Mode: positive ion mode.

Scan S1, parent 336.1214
(76.0219;100) <C2H6NS+>
(84.0445;20) <C4H6NO+>
(89.0598;9) <C4H9O2+>
(95.0494;7) <C6H7O+>
(104.0706;88) <C4H10NO2+>
(105.0699;7) <C8H9+>
(116.0166;36) <C4H6NOS+>
(130.0498;26) <C5H8NO3+>
(144.0113;63) <C5H6NO2S+>
(153.8403;6)
(161.0381;9) <C5H9N2O2S+>
(190.0539;54) <C7H12NO3S+>
(207.0797;74) <C7H15N2O3S+>
(233.0597;32) <C8H13N2O4S+>
Likely Glutathione ethyl ester, CCOC(=O)CNC(=O)C(CS)NC(=O)CCC(N)C(=O)O or a close isomer (C12H21N3O6S, [M+H]+). Class: Carboxylic acids and derivatives. RT 0.7 min.
Possible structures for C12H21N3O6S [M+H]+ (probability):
Glutathione ethyl ester, CCOC(=O)CNC(=O)C(CS)NC(=O)CCC(N)C(=O)O 71%
other 29%

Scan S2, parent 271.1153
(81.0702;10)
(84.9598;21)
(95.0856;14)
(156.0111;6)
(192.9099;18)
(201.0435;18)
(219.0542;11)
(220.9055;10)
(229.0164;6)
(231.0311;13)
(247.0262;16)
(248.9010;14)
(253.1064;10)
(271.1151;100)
Neutral losses: H2O to 253.1064. Fragments with one fitting formula: 95.0856 C7H11+, 81.0702 C6H9+. Formula: undetermined. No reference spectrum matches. RT 0.7 min.

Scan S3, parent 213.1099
(84.9598;7)
(88.0759;10)
(95.0855;7) <C7H11+>
(107.0491;8) <C7H7O+>
(107.0855;12) <C8H11+>
(109.0648;8) <C7H9O+>
(125.0595;10) <C7H9O2+ (loss of C2H9NaO2)>
(135.0806;10) <C9H11O+ (loss of H7NaO3)>
(149.0961;10)
(153.0911;9) <C9H13O2+ (loss of H5NaO2)>
(167.0701;17)
(172.9523;7)
(195.1006;15) <C9H16NaO3+ (loss of H2O)>
(213.1100;100) <C9H18NaO4+ precursor>
Tentative composition C9H18NaO4+. The call may need more than this one scan. RT 0.7 min.

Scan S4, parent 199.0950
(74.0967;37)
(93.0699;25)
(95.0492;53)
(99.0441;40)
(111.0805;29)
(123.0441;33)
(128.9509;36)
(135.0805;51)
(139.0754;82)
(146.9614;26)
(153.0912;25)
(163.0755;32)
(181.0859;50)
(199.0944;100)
Neutral losses: H2O to 181.0859. Fragments with one fitting formula: 93.0699 C7H9+. Formula: undetermined. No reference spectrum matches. RT 0.7 min.

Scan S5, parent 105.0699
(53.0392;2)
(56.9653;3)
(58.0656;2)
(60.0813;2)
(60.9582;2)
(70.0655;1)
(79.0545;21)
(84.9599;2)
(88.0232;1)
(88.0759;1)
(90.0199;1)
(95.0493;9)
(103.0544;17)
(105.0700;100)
Ion formula C8H9+; adduct and structure open. RT 0.8 min.

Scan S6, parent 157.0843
(55.0184;6) <C3H3O+>
(56.9653;8)
(69.0703;5) <C5H9+ (loss of CH5NaO3)>
(87.0441;4)
(93.0700;6)
(97.0077;8)
(97.0285;5)
(97.0649;100) <C6H9O+ (loss of H5NaO2)>
(106.9920;10)
(111.0805;19)
(111.9684;4)
(125.0026;28)
(139.0754;19)
(157.0844;31) <C6H14NaO3+ precursor>
Tentative composition C6H14NaO3+. This scan alone may not settle the call. RT 0.8 min.

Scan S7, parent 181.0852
(93.0700;34) <C7H9+ (loss of C3H4O3)>
(95.0492;49) <C6H7O+ (loss of C4H6O2)>
(99.0441;60) <C5H7O2+ (loss of C5H6O)>
(107.0855;26) <C8H11+ (loss of C2H2O3)>
(111.9684;61)
(121.0648;60) <C8H9O+ (loss of C2H4O2)>
(121.1013;27)
(123.0439;43) <C7H7O2+ (loss of C3H6O)>
(129.9790;34)
(135.0805;89) <C9H11O+ (loss of CH2O2)>
(137.0599;28) <C8H9O2+ (loss of C2H4O)>
(139.0755;32) <C8H11O2+ (loss of C2H2O)>
(163.0756;67) <C10H11O2+ (loss of H2O)>
(181.0850;100) <C10H13O3+ precursor>
Tentative composition C10H13O3+. This scan alone may not settle the call. RT 0.8 min.

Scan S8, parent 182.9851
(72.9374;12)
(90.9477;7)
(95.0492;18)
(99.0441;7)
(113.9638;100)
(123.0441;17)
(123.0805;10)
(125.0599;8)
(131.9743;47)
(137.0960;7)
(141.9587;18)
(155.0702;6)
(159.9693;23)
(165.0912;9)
Likely iron adduct ion: FeC5H7N2O2+. This scan alone may not settle the call. RT 0.8 min.

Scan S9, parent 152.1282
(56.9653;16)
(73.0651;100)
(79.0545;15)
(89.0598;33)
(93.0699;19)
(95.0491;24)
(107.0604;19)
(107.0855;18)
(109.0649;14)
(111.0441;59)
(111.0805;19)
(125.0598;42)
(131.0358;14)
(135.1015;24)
Tentatively 2-(2-Ethoxyethoxy)ethanol, CCOCCOCCO (C6H14O3, [M+NH4]+). Some main peaks are unassigned, so the spectrum may be mixed. RT 0.8 min.

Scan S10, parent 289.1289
(60.0561;11)
(84.9602;2)
(90.9768;1)
(174.0915;2)
(202.0863;1)
(212.0708;13) <C13H10NO2+ (loss of CH7N3O)>
(230.0814;66) <C13H12NO3+ (loss of CH5N3)>
(231.0851;3)
(271.1189;2)
(289.1292;100) <C14H17N4O3+ precursor>
Tentative composition C14H17N4O3+. RT 0.8 min.

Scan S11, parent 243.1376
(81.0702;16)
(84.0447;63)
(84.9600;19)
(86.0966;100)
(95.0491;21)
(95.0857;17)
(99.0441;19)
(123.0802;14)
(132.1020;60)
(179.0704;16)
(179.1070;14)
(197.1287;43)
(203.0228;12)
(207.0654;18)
Fragments with one fitting formula: 95.0857 C7H11+, 86.0966 C5H12N+, 81.0702 C6H9+. Formula: undetermined. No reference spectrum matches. RT 0.8 min.

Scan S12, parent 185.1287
(84.9599;62)
(97.0649;12) <C6H9O+ (loss of C3H8N2O)>
(102.9703;14)
(109.0649;16) <C7H9O+ (loss of C2H8N2O)>
(113.0963;9) <C7H13O+ (loss of C2H4N2O)>
(121.0649;14) <C8H9O+ (loss of CH8N2O)>
(125.0598;35) <C7H9O2+ (loss of C2H8N2)>
(125.1075;26)
(126.0915;100) <C7H12NO+ (loss of C2H5NO)>
(139.0754;12) <C8H11O2+ (loss of CH6N2)>
(143.1180;13) <C7H15N2O+ (loss of C2H2O)>
(143.9969;13)
(153.0548;9)
(185.1289;18) <C9H17N2O2+ precursor>
C9H17N2O2+; most likely C9H16N2O2 as [M+H]+. No structure assigned. RT 0.8 min.
Possible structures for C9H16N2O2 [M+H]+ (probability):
N-[3-(2-oxopyrrolidin-1-yl)propyl]acetamide, CC(=O)NCCCN1CCCC1=O 49%
other 51%

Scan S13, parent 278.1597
(57.0705;15) <C4H9+>
(81.0701;14) <C6H9+>
(93.0701;13) <C7H9+>
(116.0707;100)
(123.0443;25) <C7H7O2+>
(136.0757;87)
(149.0235;83) <C8H5O3+>
(165.0914;12) <C10H13O2+>
(179.1067;12) <C11H15O2+ (loss of CH9NO4)>
(189.0435;13)
(207.1021;26) <C12H15O3+ (loss of H9NO3)>
(213.9226;31)
(225.1122;29) <C12H17O4+ (loss of 2 H2O + NH3)>
(243.1224;28) <C12H19O5+ (loss of H2O + NH3)>
Tentative composition C12H24NO6+. RT 0.8 min.

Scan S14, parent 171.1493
(55.0548;26) <C4H7+>
(72.0447;57) <C3H6NO+ (loss of C6H13N)>
(83.0858;30) <C6H11+ (loss of C3H8N2O)>
(84.9600;19)
(88.9528;23)
(89.0711;75) <C3H9N2O+ (loss of C6H10)>
(97.1013;21) <C7H13+ (loss of C2H6N2O)>
(107.0856;18) <C8H11+ (loss of CH8N2O)>
(111.0443;22)
(111.0805;26) <C7H11O+ (loss of C2H8N2)>
(125.9612;20)
(130.9665;33)
(148.9772;73)
(171.1494;100) <C9H19N2O+ precursor>
Tentative composition C9H19N2O+. RT 0.8 min.

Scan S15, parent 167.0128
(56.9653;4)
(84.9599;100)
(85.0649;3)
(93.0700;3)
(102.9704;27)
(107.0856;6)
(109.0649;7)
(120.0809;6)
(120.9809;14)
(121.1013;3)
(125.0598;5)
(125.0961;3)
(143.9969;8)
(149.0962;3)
Likely inorganic or metal-containing ion. RT 0.8 min.

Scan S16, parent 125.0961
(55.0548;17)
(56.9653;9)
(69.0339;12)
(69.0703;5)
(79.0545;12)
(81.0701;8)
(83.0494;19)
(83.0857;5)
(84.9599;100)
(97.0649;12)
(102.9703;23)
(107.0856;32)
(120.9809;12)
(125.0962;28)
Tentative composition C8H13O+. Possibly formed in the source. Some main peaks are unassigned, so the spectrum may be mixed. RT 0.9 min.

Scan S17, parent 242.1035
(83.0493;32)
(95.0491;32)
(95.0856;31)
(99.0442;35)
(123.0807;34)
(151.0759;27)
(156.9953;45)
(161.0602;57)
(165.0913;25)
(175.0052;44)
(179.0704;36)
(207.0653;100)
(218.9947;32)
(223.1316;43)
Fragments with one fitting formula: 95.0856 C7H11+. Formula: undetermined. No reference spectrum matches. RT 0.9 min.

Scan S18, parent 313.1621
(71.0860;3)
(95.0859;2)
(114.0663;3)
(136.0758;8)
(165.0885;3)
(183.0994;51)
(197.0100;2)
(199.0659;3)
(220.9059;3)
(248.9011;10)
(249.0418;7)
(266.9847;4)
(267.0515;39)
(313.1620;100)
Ion formula C14H26NaO6+; adduct and structure open. This scan alone may not settle the call. RT 0.9 min.

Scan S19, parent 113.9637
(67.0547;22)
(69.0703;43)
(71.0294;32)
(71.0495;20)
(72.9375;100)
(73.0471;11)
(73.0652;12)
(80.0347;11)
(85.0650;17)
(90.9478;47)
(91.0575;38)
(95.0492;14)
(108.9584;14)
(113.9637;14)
Likely iron adduct ion: FeC2H4NO+. This scan alone may not settle the call. RT 0.9 min.

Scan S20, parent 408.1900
(167.0705;100) <C9H11O3+>
(168.0739;2)
(193.0863;6) <C11H13O3+>
(211.0970;13) <C11H15O4+>
(229.1065;11) <C11H17O5+>
[M+NH4]+ of C17H26O10; a weak lead is COc1cc(CC(O)CO)cc(OC)c1OC1OC(CO)C(O)C(O)C1O or something close to it. RT 0.9 min.
Possible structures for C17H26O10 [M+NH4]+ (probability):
COc1cc(CC(O)CO)cc(OC)c1OC1OC(CO)C(O)C(O)C1O 53%
Todatriol glucoside, COc1cc(CC(O)COC2OC(CO)C(O)C(O)C2O)cc(O)c1OC 10%
COc1cc(CC(O)COC2OC(CO)C(O)C(O)C2O)cc(OC)c1O 6%
other 31%

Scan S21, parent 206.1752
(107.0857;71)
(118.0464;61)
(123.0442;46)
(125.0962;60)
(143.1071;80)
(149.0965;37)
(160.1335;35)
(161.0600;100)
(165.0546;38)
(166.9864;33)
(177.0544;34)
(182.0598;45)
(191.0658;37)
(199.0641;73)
Tentative composition C10H24NO3+. Some main peaks are unassigned, so the spectrum may be mixed. RT 0.9 min.

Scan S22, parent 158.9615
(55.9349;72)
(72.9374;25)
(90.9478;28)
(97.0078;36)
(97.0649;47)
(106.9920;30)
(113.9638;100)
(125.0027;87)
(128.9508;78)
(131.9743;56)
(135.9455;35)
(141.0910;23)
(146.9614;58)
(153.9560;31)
Likely iron adduct ion: FeC3H5NO3+. RT 1.0 min.

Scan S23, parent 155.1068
(56.9653;16)
(67.0547;22) <C5H7+ (loss of C4H8O2)>
(72.9375;49)
(81.0701;18) <C6H9+ (loss of C3H6O2)>
(90.9478;22)
(95.0493;28) <C6H7O+ (loss of C3H8O)>
(95.0857;32) <C7H11+ (loss of C2H4O2)>
(97.0649;27) <C6H9O+ (loss of C3H6O)>
(99.0442;17) <C5H7O2+ (loss of C4H8)>
(109.0650;20) <C7H9O+ (loss of C2H6O)>
(109.1013;20) <C8H13+ (loss of CH2O2)>
(113.9638;100)
(131.9743;51)
(155.1069;35) <C9H15O2+ precursor>
C9H15O2+; most likely C9H14O2 as [M+H]+. No structure assigned. RT 1.0 min.

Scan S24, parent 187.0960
(81.0701;65) <C6H9+>
(95.0857;37) <C7H11+ (loss of C2H4O4)>
(99.0806;32) <C6H11O+ (loss of C3H4O3)>
(109.0649;45) <C7H9O+ (loss of C2H6O3)>
(123.0805;78)
(127.0755;29) <C7H11O2+ (loss of C2H4O2)>
(141.0911;71) <C8H13O2+ (loss of CH2O2)>
(144.0257;39)
(146.0602;64)
(151.0758;49) <C9H11O2+ (loss of 2 H2O)>
(153.0311;100)
(163.9405;25)
(169.0863;27) <C9H13O3+ (loss of H2O)>
(171.0656;23) <C8H11O4+ (loss of CH4)>
C9H15O4+; most likely C9H14O4 as [M+H]+. No structure assigned. RT 1.0 min.

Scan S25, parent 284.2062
(89.0598;79) <C4H9O2+>
(133.0860;63)
(151.0966;5) <C6H15O4+>
(177.1125;10)
(195.1231;3)
(239.1491;100) <C10H23O6+ (loss of C2H7N)>
(240.1518;5)
(242.9952;3)
(267.1578;3)
Tentatively 3,6,9,12,15-Pentaoxaheptadecan-1-ol, CCOCCOCCOCCOCCOCCO (C12H26O6, [M+NH4]+). Class: Organooxygen compounds. RT 1.0 min.
Possible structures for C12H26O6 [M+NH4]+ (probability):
3,6,9,12,15-Pentaoxaheptadecan-1-ol, CCOCCOCCOCCOCCOCCO 55%
other 45%

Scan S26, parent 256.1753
(84.9598;3)
(89.0599;100) <C4H9O2+ (*CCOCCO)>
(97.0650;3)
(133.0861;63)
(140.0685;7)
(151.0969;5) <C6H15O4+ (*OCCOCCOCCO)>
(177.1125;9) <C8H17O4+ (*CCOCCOCCOCCO)>
(187.0283;4)
(195.1225;4)
(205.0388;6)
(232.9283;4)
(239.1491;57) <C10H23O6+ (loss of NH3)>
(240.1526;3)
(250.9389;3)
[M+NH4]+ of C10H22O6, probably pentaethylene glycol, OCCOCCOCCOCCOCCO. Class: Organooxygen compounds. RT 1.0 min.
Possible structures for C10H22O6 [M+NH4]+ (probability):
pentaethylene glycol, OCCOCCOCCOCCOCCO 90%
other 10%

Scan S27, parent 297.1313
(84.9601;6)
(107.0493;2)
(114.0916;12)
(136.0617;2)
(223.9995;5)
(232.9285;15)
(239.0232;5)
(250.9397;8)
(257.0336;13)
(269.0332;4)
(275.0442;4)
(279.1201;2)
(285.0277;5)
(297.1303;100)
Tentative composition C13H22NaO6+. The call may need more than this one scan. RT 1.0 min.

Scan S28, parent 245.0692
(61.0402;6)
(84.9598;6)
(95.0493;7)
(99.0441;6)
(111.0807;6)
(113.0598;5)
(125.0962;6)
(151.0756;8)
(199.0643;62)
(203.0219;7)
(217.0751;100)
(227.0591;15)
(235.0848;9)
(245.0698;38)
Neutral losses: H2O to 227.0591, CO to 217.0751, CH2O2 to 199.0643. Candidate ion formulas, none certain: C10H14ClN2O3+ 0.35. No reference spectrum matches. RT 1.0 min.

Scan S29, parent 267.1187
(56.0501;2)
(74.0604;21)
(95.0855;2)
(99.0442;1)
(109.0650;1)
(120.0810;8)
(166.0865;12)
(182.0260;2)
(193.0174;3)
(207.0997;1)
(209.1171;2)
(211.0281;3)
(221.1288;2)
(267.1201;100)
Fragments with one fitting formula: 95.0855 C7H11+, 74.0604 C3H8NO+, 56.0501 C3H6N+. Formula: undetermined. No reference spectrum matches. RT 1.0 min.

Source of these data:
Sample origin: Homo sapiens
Instrument: Q Exactive
Preparation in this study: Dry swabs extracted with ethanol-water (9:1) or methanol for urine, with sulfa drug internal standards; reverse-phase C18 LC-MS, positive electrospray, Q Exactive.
Sample metadata: material: vagina; method: C18 positive ESI, Q Exactive; extract: ethanol-water (9:1); clinical group: healthy
Project: Amerindians UrbanizationGradient
MassIVE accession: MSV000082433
